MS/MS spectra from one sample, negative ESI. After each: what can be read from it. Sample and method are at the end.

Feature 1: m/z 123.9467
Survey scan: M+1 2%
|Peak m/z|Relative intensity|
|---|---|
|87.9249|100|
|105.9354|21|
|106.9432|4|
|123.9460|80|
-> Reads as inorganic or metal-containing ion. Confidence 0.80. RT = 1.5 min Collision energy 35.

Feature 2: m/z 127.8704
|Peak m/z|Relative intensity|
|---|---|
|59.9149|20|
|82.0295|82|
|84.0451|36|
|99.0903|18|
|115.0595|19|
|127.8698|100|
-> Unknown. The spectrum may be mixed. RT = 2.4 min Collision energy 35.

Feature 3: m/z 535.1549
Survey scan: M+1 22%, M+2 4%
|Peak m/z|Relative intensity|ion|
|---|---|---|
|135.0307|52|C5H3N4O-|
|267.0726|100|C10H11N4O5-|
-> Ion formula C20H23N8O10-; adduct and structure open. Class: Purine nucleosides. Confidence 0.99. RT = 3.9 min Collision energy 35.

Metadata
Organism: Homo sapiens
Acquired on: Thermo Orbitrap Fusion Lumos Tribrid
Study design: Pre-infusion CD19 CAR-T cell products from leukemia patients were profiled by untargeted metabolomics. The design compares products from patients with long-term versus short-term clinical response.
Clinical group: leukemia
Material: pre-infusion CD19 CAR-T cells
Method: reversed-phase negative mode
Sample: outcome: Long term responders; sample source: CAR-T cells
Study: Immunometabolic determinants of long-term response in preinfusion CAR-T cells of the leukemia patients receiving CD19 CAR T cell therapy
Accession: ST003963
